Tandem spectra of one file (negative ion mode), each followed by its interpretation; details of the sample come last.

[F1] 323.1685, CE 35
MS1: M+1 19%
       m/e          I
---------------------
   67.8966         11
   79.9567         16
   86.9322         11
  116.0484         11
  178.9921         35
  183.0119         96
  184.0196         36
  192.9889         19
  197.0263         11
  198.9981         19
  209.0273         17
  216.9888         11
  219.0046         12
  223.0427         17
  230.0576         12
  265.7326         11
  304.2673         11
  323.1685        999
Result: Ion C18H27O3S-, likely [M-H]- of C18H28O3S; structure open. Eluted at 650 s.
Peak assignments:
- 323.1685: precursor
- 223.0427: C11H11O3S- (loss of C7H16)
- 209.0273: C10H9O3S- (loss of C8H18)
- 184.0196: C8H8O3S-•
- 183.0119: C8H7O3S- (loss of C10H20)

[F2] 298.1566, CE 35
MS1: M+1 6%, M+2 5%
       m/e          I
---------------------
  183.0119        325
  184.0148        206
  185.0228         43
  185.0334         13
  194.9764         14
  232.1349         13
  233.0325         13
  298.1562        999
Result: Ion C16H25O3S-, likely [M-H]- of C16H26O3S; structure open. What was isolated is the M+1 isotope of that ion. Eluted at 650 s.

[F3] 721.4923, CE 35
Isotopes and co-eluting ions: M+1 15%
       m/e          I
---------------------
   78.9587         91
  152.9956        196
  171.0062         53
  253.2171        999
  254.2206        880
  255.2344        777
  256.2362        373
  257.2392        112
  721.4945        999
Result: Tentative composition C38H72O10P-. What was isolated is the M+2 isotope of that ion. Eluted at 650 s.

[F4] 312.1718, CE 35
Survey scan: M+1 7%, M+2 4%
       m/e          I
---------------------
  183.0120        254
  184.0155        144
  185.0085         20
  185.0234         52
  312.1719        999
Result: Ion C17H27O3S-, likely [M-H]- of C17H28O3S; structure open. What was isolated is the M+1 isotope of that ion. Eluted at 651 s.

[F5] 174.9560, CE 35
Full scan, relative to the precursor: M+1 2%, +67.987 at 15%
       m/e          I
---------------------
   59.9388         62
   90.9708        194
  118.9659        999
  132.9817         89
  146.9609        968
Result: Likely calcium adduct ion: CaC3H3O6-. Eluted at 651 s.

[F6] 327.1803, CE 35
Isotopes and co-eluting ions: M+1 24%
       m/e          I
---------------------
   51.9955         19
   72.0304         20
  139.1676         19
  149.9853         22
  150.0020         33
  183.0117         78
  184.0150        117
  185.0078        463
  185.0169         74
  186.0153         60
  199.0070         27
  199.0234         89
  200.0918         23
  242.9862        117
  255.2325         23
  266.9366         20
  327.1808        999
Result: Tentative composition C18H29O3S-. What was isolated is the M+2 isotope of that ion. Eluted at 652 s.

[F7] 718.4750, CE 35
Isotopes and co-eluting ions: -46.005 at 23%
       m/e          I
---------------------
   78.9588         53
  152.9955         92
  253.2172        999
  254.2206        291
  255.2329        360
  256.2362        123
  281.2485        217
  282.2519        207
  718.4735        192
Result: Composition C38H70O10P-; not identified further. Class: Glycerophospholipids. What was isolated is the M+1 isotope of that ion. Eluted at 653 s.

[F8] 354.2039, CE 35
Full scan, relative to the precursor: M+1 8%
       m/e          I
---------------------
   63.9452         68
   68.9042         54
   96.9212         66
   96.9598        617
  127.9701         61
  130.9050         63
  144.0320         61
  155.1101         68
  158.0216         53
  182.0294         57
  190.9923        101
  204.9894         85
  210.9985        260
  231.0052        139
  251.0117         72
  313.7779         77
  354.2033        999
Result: Composition C16H33O6S-; not identified further. What was isolated is the M+1 isotope of that ion. Eluted at 653 s.

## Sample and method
Organism or sample type: Vibrio cholerae
Acquired on: Thermo Fusion Orbitrap
Strain: N16961 background
Material: bacterial cells
Method: rp neg
Sample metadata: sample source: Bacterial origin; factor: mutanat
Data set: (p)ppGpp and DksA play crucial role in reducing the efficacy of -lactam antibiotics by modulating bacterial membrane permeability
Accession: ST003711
